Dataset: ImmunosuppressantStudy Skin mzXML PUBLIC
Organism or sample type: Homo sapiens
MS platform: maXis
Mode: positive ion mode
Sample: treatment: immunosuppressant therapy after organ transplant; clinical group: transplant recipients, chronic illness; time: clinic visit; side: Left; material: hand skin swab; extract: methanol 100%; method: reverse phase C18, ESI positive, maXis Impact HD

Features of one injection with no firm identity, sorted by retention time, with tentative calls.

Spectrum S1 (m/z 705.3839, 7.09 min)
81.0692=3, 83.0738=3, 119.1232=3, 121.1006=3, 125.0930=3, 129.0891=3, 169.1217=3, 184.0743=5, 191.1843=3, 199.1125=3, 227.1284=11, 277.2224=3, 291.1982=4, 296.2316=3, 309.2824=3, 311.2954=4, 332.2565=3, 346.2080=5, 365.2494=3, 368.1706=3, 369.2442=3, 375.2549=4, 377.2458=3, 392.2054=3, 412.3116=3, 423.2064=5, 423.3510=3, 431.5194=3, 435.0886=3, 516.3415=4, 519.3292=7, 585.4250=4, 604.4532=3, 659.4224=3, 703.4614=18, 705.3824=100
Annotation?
Low-mass fragments fit 121.1006 C9H13+, 81.0692 C6H9+. Formula: undetermined. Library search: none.

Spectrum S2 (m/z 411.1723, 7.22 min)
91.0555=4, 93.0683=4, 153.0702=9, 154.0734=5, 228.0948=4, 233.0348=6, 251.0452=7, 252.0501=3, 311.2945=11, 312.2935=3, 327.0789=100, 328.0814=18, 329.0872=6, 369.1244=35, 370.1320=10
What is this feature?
Losses from the precursor: C3H6 to 369.1244. Assigned ions: 369.1244 C21H22O4P+, 327.0789 C18H16O4P+, 233.0348 C12H10O3P+, 153.0702 C12H9+. Ion C24H28O4P+, likely [M+H]+ of C24H27O4P; structure open. Estimated probability 0.92.
Ranked candidates for C24H27O4P [M+H]+: Bis(2-isopropylphenyl) phenyl phosphate, CC(C)c1ccccc1OP(=O)(Oc1ccccc1)Oc1ccccc1C(C)C 0.18 | other 0.82

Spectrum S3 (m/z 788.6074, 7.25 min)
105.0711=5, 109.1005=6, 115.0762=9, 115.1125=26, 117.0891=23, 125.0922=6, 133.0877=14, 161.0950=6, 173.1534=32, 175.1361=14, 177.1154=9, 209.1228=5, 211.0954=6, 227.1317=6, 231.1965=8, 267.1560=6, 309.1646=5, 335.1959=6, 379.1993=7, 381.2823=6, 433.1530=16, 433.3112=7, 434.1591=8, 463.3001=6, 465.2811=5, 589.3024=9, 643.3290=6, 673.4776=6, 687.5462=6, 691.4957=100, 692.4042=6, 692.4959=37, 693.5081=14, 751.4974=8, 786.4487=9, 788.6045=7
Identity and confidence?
Tentative composition C40H86NO13+. This scan alone may not settle the call. Some main peaks are unassigned, so the spectrum may be mixed.

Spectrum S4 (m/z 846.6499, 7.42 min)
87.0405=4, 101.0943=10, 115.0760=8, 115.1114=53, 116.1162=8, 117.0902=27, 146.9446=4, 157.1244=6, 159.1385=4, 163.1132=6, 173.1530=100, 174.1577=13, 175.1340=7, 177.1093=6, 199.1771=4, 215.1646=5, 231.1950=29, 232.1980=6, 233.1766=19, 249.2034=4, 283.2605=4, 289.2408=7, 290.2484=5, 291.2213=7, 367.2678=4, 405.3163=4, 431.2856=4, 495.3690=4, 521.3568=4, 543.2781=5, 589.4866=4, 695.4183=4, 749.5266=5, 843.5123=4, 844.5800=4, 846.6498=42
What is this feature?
Main product ions: 173.1530 C10H21O2+, 115.1114 C7H15O+. Tentative composition C43H92NO14+. Estimated probability 0.70.
Ranked candidates for C43H88O14 [M+NH4]+: CCCCOC(C)COC(C)COC(C)COC(C)COC(C)COC(C)COC(C)COC(C)COC(C)COC(C)COC(C)COC(C)COC(C)CO 0.26 | CCCCOCC(C)OCC(C)OCC(C)OCC(C)OCC(C)OCC(C)OCC(C)OCC(C)OCC(C)OCC(C)OCC(C)OCC(C)OCC(C)O (in silico) 0.09 | other 0.65

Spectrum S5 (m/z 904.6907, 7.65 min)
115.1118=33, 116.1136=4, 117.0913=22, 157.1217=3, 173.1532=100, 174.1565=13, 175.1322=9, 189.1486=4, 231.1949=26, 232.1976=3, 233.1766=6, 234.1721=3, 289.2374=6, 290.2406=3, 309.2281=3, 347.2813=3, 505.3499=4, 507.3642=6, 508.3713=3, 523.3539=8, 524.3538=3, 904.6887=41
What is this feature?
Main product ions: 289.2374 C16H33O4+, 231.1949 C13H27O3+, 175.1322 C9H19O3+, 173.1532 C10H21O2+, 117.0913 C6H13O2+, 115.1118 C7H15O+. Tentative composition C46H98NO15+. Estimated probability 0.66.
Ranked candidates for C46H94O15 [M+NH4]+: CCCCOCC(C)OCC(C)OCC(C)OCC(C)OCC(C)OCC(C)OCC(C)OCC(C)OCC(C)OCC(C)OCC(C)OCC(C)OCC(C)OCC(C)O 0.43 | CCCCOC(C)COC(C)COC(C)COC(C)COC(C)COC(C)COC(C)COC(C)COC(C)COC(C)COC(C)COC(C)COC(C)COC(C)CO 0.09 | other 0.48

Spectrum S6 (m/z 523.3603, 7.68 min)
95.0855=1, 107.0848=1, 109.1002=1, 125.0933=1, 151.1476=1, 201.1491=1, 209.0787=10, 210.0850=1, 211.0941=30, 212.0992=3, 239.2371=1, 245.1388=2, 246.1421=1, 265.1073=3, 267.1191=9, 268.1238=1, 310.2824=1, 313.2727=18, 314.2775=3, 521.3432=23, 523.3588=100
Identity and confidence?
Tentative composition C28H52NaO7+.

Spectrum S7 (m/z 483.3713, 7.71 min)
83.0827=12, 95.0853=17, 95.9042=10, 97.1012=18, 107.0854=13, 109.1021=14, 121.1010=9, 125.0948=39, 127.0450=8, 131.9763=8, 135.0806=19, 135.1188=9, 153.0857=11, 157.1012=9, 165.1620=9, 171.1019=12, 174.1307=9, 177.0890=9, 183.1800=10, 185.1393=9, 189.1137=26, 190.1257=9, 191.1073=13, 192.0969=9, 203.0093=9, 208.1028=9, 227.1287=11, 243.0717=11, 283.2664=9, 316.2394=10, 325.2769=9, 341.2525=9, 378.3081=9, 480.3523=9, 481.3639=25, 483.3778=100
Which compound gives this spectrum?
Low-mass fragments fit 109.1021 C8H13+, 97.1012 C7H13+, 95.0853 C7H11+. Formula: undetermined. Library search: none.

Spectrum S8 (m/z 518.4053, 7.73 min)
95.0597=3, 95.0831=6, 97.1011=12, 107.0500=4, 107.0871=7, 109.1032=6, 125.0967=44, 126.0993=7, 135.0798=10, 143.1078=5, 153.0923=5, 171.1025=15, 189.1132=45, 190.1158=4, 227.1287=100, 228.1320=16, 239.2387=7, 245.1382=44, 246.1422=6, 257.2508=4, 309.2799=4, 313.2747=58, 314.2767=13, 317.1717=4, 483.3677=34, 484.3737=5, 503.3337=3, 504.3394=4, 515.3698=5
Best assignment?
Losses from the precursor: H2O + NH3 to 483.3677. Main product ions: 313.2747 C19H37O3+, 227.1287 C12H19O4+, 189.1132 C9H17O4+. Tentative composition C28H56NO7+.

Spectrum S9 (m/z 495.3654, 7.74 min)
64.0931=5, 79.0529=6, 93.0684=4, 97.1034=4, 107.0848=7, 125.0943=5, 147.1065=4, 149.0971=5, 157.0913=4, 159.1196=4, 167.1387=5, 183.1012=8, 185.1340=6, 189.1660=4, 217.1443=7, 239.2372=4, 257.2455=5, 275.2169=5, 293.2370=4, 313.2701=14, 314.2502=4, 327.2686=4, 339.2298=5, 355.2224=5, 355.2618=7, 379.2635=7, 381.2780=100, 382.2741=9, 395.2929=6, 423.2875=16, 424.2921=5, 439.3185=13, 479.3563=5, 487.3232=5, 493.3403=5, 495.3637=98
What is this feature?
Tentative composition C27H52NaO6+. This ion alone may not settle the call. Estimated probability 0.71.

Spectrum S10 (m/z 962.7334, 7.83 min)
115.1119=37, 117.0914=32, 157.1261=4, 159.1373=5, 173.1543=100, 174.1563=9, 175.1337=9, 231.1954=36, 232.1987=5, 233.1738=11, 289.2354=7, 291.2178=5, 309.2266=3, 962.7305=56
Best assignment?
Main product ions: 173.1543 C10H21O2+, 115.1119 C7H15O+. Tentative composition C49H104NO16+. Estimated probability 0.50.
Ranked candidates for C49H100O16 [M+NH4]+: CCCCOCC(C)OCC(C)OCC(C)OCC(C)OCC(C)OCC(C)OCC(C)OCC(C)OCC(C)OCC(C)OCC(C)OCC(C)OCC(C)OCC(C)OCC(C)O (in silico) 0.13 | other 0.87

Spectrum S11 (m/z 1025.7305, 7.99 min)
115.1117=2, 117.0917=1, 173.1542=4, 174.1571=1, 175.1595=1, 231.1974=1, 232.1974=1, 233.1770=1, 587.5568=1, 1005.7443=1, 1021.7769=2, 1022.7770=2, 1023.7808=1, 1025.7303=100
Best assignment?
Low-mass fragments fit 173.1542 C10H21O2+, 117.0917 C6H13O2+. Formula: undetermined. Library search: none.

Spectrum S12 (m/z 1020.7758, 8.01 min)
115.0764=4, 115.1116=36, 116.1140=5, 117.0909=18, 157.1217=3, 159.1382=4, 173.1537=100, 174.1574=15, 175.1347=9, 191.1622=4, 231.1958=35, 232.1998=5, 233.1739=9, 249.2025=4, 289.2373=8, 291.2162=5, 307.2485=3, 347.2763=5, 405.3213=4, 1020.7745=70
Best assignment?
Fragments: 289.2373 C16H33O4+, 233.1739 C12H25O4+, 231.1958 C13H27O3+, 173.1537 C10H21O2+, 117.0909 C6H13O2+, 115.1116 C7H15O+. Tentative composition C52H110NO17+. Estimated probability 0.64.
Ranked candidates for C52H106O17 [M+NH4]+: CCCCOCC(C)OCC(C)OCC(C)OCC(C)OCC(C)OCC(C)OCC(C)OCC(C)OCC(C)OCC(C)OCC(C)OCC(C)OCC(C)OCC(C)OCC(C)OCC(C)O 0.48 | other 0.52

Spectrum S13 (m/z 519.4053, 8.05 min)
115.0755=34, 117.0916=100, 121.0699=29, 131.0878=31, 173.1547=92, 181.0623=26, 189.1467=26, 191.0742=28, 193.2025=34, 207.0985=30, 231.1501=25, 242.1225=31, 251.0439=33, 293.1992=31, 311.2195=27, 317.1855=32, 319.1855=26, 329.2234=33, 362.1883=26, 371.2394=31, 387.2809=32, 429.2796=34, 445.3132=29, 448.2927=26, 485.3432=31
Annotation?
Tentative composition C32H55O5+. This scan alone may not settle the call. Some main peaks are unassigned, so the spectrum may be mixed.

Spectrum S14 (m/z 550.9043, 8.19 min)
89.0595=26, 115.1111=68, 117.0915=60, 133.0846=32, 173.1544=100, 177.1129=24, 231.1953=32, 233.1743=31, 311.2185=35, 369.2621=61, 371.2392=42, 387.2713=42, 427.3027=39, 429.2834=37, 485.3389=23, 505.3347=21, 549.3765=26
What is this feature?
Low-mass fragments fit 173.1544 C10H21O2+, 117.0915 C6H13O2+, 89.0595 C4H9O2+. Possible markers: 89.0595 (polyethylene glycol unit). Formula: undetermined. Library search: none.

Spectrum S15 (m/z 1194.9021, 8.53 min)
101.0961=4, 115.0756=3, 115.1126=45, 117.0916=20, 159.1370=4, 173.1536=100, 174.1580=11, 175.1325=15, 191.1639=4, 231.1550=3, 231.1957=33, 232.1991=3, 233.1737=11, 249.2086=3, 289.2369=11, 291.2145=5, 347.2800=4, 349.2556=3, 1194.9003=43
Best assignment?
Low-mass fragments fit 117.0916 C6H13O2+, 115.1126 C7H15O+. Formula: undetermined. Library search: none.

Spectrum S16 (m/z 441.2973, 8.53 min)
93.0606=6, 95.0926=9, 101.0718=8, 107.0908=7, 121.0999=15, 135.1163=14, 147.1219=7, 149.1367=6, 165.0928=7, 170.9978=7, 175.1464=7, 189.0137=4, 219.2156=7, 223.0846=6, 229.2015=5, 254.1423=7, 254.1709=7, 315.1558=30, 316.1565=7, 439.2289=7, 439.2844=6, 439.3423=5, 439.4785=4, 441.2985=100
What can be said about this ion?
Main product ions: 315.1558 C17H24NaO4+, 135.1163 C10H15+. [M+Na]+ of C26H42O4; a weak lead is Diisononyl phthalate, CC(C)CCCCCCOC(=O)c1ccccc1C(=O)OCCCCCCC(C)C or something close to it.
